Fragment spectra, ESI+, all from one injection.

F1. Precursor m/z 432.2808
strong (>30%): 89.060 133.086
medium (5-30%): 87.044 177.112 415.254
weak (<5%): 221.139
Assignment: [M+NH4]+ of C18H38O10, probably Nonaethylene glycol, OCCOCCOCCOCCOCCOCCOCCOCCOCCO. Likely class: Organooxygen compounds. Confidence 0.88. Eluted at 221 s.
Structure candidates for C18H38O10 [M+NH4]+, most likely first: Nonaethylene glycol, OCCOCCOCCOCCOCCOCCOCCOCCOCCO, p=88% | something else, p=12%
Assigned peaks: 87.044 C4H7O2+ | 89.060 C4H9O2+ (*CCOCCO) | 177.112 C8H17O4+ (*CCOCCOCCOCCO) | 415.254 C18H39O10+

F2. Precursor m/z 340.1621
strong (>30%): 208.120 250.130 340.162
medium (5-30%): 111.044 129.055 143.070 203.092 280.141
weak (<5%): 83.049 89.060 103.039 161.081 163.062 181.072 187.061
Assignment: Losses from the precursor: C2H4O2 to 280.141, C5H8O4 to 208.120. By mass alone: 161.081 C7H13O4+, 143.070 C7H11O3+, 129.055 C6H9O3+, 111.044 C6H7O2+, 83.049 C5H7O+. Eluted at 235 s.

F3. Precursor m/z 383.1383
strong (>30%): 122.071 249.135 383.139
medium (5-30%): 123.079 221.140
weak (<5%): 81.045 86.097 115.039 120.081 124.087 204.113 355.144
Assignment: Formula candidates: C16H23N4O5S+ (97% of fragment height). The first would be C16H22N4O5S as [M+H]+. If C16H23N4O5S+: fragment formulas: 355.144 C15H23N4O4S+, 249.135 C12H17N4O2+, 221.140 C11H17N4O+, 122.071 C6H8N3+, 120.081 C8H10N+, 86.097 C5H12N+, 81.045 C4H5N2+. Eluted at 165 s.

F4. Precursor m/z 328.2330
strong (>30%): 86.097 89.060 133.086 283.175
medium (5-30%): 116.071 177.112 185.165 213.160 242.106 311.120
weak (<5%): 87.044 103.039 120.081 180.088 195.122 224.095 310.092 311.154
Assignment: Tentative composition C14H34NO7+. Confidence 0.70. Eluted at 164 s.
Assigned peaks: 87.044 C4H7O2+ | 89.060 C4H9O2+ | 177.112 C8H17O4+ | 283.175 C12H27O7+

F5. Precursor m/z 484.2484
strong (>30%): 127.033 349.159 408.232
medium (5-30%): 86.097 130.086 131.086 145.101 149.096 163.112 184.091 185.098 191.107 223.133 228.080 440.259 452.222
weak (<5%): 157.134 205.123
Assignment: Losses from the precursor: CH4O to 452.222, CO2 to 440.259. By mass alone: 163.112 C11H15O+, 149.096 C10H13O+, 145.101 C11H13+, 131.086 C10H11+, 130.086 C6H12NO2+, 86.097 C5H12N+. Formula candidates: C23H38N3O6S+ (98% of fragment height). Eluted at 255 s.

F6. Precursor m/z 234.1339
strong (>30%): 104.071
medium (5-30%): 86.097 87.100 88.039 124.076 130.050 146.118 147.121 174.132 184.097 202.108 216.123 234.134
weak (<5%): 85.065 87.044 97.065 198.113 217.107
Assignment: [M+H]+ of C10H19NO5; a weak lead is Methyl pantothenate, COC(=O)CCNC(=O)C(O)C(C)(C)CO or something close to it. Likely class: Carboxylic acids and derivatives. Confidence 0.51. Eluted at 178 s.
Structure candidates for C10H19NO5 [M+H]+, most likely first: Methyl pantothenate, COC(=O)CCNC(=O)C(O)C(C)(C)CO, p=43% | something else, p=57%
Assigned peaks: 85.065 C5H9O+ | 86.097 C5H12N+ | 88.039 C3H6NO2+ | 97.065 C6H9O+ | 104.071 C4H10NO2+ | 124.076 C7H10NO+ | 130.050 C5H8NO3+ | 146.118 C7H16NO2+ | 184.097 C9H14NO3+ | 198.113 C10H16NO3+ | 202.108 C9H16NO4+ | 216.123 C10H18NO4+ | 217.107 C10H17O5+ | 234.134 C10H20NO5+ (precursor)

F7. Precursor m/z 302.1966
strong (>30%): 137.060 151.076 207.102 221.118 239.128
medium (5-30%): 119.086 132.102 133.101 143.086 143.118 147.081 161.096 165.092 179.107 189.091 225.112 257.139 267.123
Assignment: Tentative composition C15H28NO5+. Confidence 0.82. Eluted at 247 s.
Assigned peaks: 119.086 C9H11+ | 137.060 C8H9O2+ | 143.086 C11H11+ | 147.081 C10H11O+ | 151.076 C9H11O2+ | 161.096 C11H13O+ | 165.092 C10H13O2+ | 189.091 C12H13O2+ | 207.102 C12H15O3+ | 221.118 C13H17O3+ | 225.112 C12H17O4+ | 239.128 C13H19O4+ | 257.139 C13H21O5+

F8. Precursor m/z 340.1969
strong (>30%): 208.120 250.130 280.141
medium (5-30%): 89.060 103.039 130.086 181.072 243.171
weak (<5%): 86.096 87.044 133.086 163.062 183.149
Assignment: By mass alone: 130.086 C6H12NO2+, 103.039 C4H7O3+, 89.060 C4H9O2+. Eluted at 239 s.

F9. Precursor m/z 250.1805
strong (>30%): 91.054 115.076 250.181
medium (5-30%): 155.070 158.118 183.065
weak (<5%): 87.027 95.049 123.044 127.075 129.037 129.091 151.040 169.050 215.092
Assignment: Ion C15H24NO2+, likely [M]+ of C15H24NO2; structure open. Confidence 0.72. Eluted at 222 s.
Structure candidates for C15H24NO2 [M]+, most likely first: COC(=O)CCCC[N+](C)(C)Cc1ccccc1 (in silico), p=8% | C[N+](C)(CCCCCC(=O)O)Cc1ccccc1 (in silico), p=3% | benzyl-dimethyl-(3-propanoyloxypropyl)azanium, CCC(=O)OCCC[N+](C)(C)Cc1ccccc1, p=3% | something else, p=86%
Assigned peaks: 91.054 C7H7+ | 115.076 C6H11O2+ | 123.044 C7H7O2+ | 158.118 C8H16NO2+ | 250.181 C15H24NO2+ (precursor)

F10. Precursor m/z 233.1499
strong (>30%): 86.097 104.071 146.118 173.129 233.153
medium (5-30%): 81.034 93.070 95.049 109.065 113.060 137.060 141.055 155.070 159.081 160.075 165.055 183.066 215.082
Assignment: Ion C10H21N2O4+, likely [M+H]+ of C10H20N2O4; structure open. Likely class: Carboxylic acids and derivatives. Confidence 0.83. Eluted at 182 s.
Assigned peaks: 81.034 C5H5O+ | 86.097 C5H12N+ | 93.070 C7H9+ | 95.049 C6H7O+ | 104.071 C4H10NO2+ | 109.065 C7H9O+ | 113.060 C6H9O2+ | 137.060 C8H9O2+ | 141.055 C7H9O3+ | 146.118 C7H16NO2+ | 155.070 C8H11O3+ | 173.129 C8H17N2O2+

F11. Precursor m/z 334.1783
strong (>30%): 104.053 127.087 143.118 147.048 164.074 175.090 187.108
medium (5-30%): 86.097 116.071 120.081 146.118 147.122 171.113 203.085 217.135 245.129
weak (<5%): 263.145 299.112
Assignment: By mass alone: 171.113 C8H15N2O2+, 146.118 C7H16NO2+, 143.118 C7H15N2O+, 127.087 C6H11N2O+, 120.081 C8H10N+, 116.071 C5H10NO2+, 86.097 C5H12N+. Eluted at 209 s.

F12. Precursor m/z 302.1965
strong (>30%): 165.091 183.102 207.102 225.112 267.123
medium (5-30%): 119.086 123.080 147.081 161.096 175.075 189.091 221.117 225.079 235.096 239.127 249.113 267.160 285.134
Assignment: Ion C15H28NO5+, likely [M+NH4]+ of C15H24O5; structure open. Confidence 0.75. Eluted at 282 s.
Assigned peaks: 119.086 C9H11+ | 147.081 C10H11O+ | 161.096 C11H13O+ | 165.091 C10H13O2+ | 183.102 C10H15O3+ | 189.091 C12H13O2+ | 207.102 C12H15O3+ | 221.117 C13H17O3+ | 225.112 C12H17O4+ | 239.127 C13H19O4+ | 267.160 C15H23O4+

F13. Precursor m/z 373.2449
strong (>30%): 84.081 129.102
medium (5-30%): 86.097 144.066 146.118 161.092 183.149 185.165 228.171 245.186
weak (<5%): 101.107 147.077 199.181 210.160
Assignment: Ion C17H33N4O5+, likely [M+H]+ of C17H32N4O5; structure open. Confidence 0.84. Eluted at 170 s.
Assigned peaks: 84.081 C5H10N+ | 86.097 C5H12N+ | 129.102 C6H13N2O+ | 144.066 C6H10NO3+ | 146.118 C7H16NO2+ | 161.092 C6H13N2O3+ | 183.149 C10H19N2O+ | 185.165 C10H21N2O+ | 228.171 C11H22N3O2+ | 245.186 C12H25N2O3+

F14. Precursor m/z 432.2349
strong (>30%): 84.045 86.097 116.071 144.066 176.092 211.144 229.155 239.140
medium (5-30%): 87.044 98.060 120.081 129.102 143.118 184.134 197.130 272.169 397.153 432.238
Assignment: Ion C19H34N3O8+, likely [M+H]+ of C19H33N3O8; structure open. A better scan would help confirm this. Confidence 0.86. Eluted at 261 s.
Assigned peaks: 84.045 C4H6NO+ | 86.097 C5H12N+ | 87.044 C4H7O2+ | 98.060 C5H8NO+ | 116.071 C5H10NO2+ | 120.081 C8H10N+ | 129.102 C6H13N2O+ | 143.118 C7H15N2O+ | 144.066 C6H10NO3+ | 176.092 C7H14NO4+ | 184.134 C10H18NO2+ | 197.130 C10H17N2O2+ | 211.144 C11H19N2O2+ | 229.155 C11H21N2O3+ | 239.140 C12H19N2O3+ | 432.238 C19H34N3O8+ (precursor)

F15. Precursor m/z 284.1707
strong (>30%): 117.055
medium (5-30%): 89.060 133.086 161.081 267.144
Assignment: Tentatively COC(=O)COCCOCCOCCOCCO (C11H22O7, [M+NH4]+). Likely class: Carboxylic acids and derivatives. Confidence 0.69. Eluted at 196 s.
Structure candidates for C11H22O7 [M+NH4]+, most likely first: COC(=O)COCCOCCOCCOCCO, p=69% | something else, p=31%
Assigned peaks: 89.060 C4H9O2+ | 117.055 C5H9O3+ | 267.144 C11H23O7+

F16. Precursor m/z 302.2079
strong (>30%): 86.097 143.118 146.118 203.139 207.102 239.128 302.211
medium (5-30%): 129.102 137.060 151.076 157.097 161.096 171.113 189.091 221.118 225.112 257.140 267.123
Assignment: By mass alone: 171.113 C8H15N2O2+, 157.097 C7H13N2O2+, 151.076 C9H11O2+, 146.118 C7H16NO2+, 143.118 C7H15N2O+, 137.060 C8H9O2+, 129.102 C6H13N2O+, 86.097 C5H12N+. Formula candidates: C14H28N3O4+ (66% of fragment height). Eluted at 244 s.

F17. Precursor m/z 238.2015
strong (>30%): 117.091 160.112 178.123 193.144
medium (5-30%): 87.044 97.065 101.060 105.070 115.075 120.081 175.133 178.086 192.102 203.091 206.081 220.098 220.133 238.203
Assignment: Tentative composition C11H28NO4+. This ion alone may not settle the call. Confidence 0.72. Eluted at 198 s.
Assigned peaks: 87.044 C4H7O2+ | 97.065 C6H9O+ | 101.060 C5H9O2+ | 105.070 C8H9+ | 115.075 C6H11O2+ | 117.091 C6H13O2+ | 175.133 C9H19O3+ | 193.144 C9H21O4+ | 238.203 C11H28NO4+ (precursor)

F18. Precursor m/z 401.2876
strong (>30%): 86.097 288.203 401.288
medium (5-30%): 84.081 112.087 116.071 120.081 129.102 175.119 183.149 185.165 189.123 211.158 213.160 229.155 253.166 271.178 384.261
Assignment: Likely isoleucylleucylarginine, CCC(C)C(N)C(=O)NC(CC(C)C)C(=O)NC(CCCN=C(N)N)C(=O)O or a close isomer (C18H36N6O4, [M+H]+). Likely class: Polypeptides. Confidence 0.81. Eluted at 185 s.
Assigned peaks: 84.081 C5H10N+ | 86.097 C5H12N+ | 112.087 C5H10N3+ | 116.071 C5H10NO2+ | 120.081 C8H10N+ | 129.102 C6H13N2O+ | 175.119 C6H15N4O2+ | 183.149 C10H19N2O+ | 185.165 C10H21N2O+ | 189.123 C8H17N2O3+ | 213.160 C11H21N2O2+ | 229.155 C11H21N2O3+ | 253.166 C12H21N4O2+ | 288.203 C12H26N5O3+ | 384.261 C18H34N5O4+ | 401.288 C18H37N6O4+ (precursor)

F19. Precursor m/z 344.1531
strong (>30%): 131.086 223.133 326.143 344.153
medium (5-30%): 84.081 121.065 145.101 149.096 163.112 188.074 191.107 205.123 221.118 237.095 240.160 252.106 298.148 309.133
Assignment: Ion C16H26NO5S+, likely [M+H]+ of C16H25NO5S; structure open. Confidence 0.86. Eluted at 294 s.
Assigned peaks: 84.081 C5H10N+ | 121.065 C8H9O+ | 131.086 C10H11+ | 145.101 C11H13+ | 149.096 C10H13O+ | 163.112 C11H15O+ | 188.074 C8H14NO2S+ | 191.107 C12H15O2+ | 205.123 C13H17O2+ | 221.118 C13H17O3+ | 223.133 C13H19O3+ | 237.095 C13H17O2S+ | 240.160 C13H22NO3+ | 252.106 C13H18NO2S+ | 298.148 C15H24NO3S+ | 326.143 C16H24NO4S+ | 344.153 C16H26NO5S+ (precursor)

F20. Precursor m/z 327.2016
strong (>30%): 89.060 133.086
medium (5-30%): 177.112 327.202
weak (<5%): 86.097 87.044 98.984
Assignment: [M+H]+ of C14H30O8; a weak lead is heptaethylene glycol, OCCOCCOCCOCCOCCOCCOCCO or something close to it. Confidence 0.68. Eluted at 186 s.
Structure candidates for C14H30O8 [M+H]+, most likely first: heptaethylene glycol, OCCOCCOCCOCCOCCOCCOCCO, p=14% | something else, p=86%
Assigned peaks: 89.060 C4H9O2+ | 177.112 C8H17O4+ | 327.202 C14H31O8+ (precursor)

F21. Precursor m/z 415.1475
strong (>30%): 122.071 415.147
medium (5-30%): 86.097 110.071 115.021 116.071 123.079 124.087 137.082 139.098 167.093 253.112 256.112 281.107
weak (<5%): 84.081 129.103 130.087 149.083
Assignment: By mass alone: 167.093 C7H11N4O+, 149.083 C7H9N4+, 139.098 C6H11N4+, 137.082 C6H9N4+, 130.087 C6H12NO2+, 129.103 C6H13N2O+, 124.087 C6H10N3+, 122.071 C6H8N3+, 116.071 C5H10NO2+, 110.071 C5H8N3+, 86.097 C5H12N+, 84.081 C5H10N+. Formula candidates: C17H27N4O4S2+ (100% of fragment height). Eluted at 171 s.

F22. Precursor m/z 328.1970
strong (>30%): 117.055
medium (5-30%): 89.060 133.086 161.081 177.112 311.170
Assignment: [M+NH4]+ of C13H26O8, probably COC(=O)COCCOCCOCCOCCOCCO. Likely class: Carboxylic acids and derivatives. Confidence 0.73. Eluted at 221 s.
Structure candidates for C13H26O8 [M+NH4]+, most likely first: COC(=O)COCCOCCOCCOCCOCCO, p=73% | something else, p=27%
Assigned peaks: 89.060 C4H9O2+ (*CCOCCO) | 117.055 C5H9O3+ | 161.081 C7H13O4+ | 177.112 C8H17O4+ (*CCOCCOCCOCCO) | 311.170 C13H27O8+

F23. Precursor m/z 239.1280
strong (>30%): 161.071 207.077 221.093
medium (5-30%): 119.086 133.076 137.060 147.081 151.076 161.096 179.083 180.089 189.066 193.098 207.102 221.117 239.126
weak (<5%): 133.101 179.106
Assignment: Ion formula C13H19O4+; adduct and structure open. A better scan would help confirm this. Much of the strong signal is not assigned to this ion. Eluted at 247 s.

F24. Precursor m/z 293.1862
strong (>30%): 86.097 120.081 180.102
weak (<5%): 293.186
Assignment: Likely COC(=O)C(Cc1ccccc1)NC(=O)C(N)CC(C)C or a close isomer (C16H24N2O3, [M+H]+). Likely class: Carboxylic acids and derivatives. Confidence 0.70. Eluted at 296 s.
Structure candidates for C16H24N2O3 [M+H]+, most likely first: COC(=O)C(Cc1ccccc1)NC(=O)C(N)CC(C)C, p=70% | something else, p=30%
Assigned peaks: 86.097 C5H12N+ | 120.081 C8H10N+ | 180.102 C10H14NO2+ | 293.186 C16H25N2O3+ (precursor)

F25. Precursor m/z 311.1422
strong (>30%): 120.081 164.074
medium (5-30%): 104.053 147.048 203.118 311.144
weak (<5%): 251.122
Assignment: Likely COC(=O)C(CCSC)NC(=O)C(N)Cc1ccccc1 or a close isomer (C15H22N2O3S, [M+H]+). Likely class: Carboxylic acids and derivatives. Confidence 0.74. Eluted at 266 s.
Structure candidates for C15H22N2O3S [M+H]+, most likely first: COC(=O)C(CCSC)NC(=O)C(N)Cc1ccccc1, p=74% | something else, p=26%
Assigned peaks: 104.053 C4H10NS+ | 120.081 C8H10N+ | 147.048 C6H11O2S+ | 164.074 C6H14NO2S+ | 203.118 C12H15N2O+ | 251.122 C13H19N2OS+ | 311.144 C15H23N2O3S+ (precursor)

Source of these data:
Sample origin: Pseudo-nitzschia cuspidata
Acquired on: Q Exactive
Sample metadata: method: Q Exactive; treatment: jasmonic acid
Dataset: 220420 PcuspJA EnvMetabOrbi
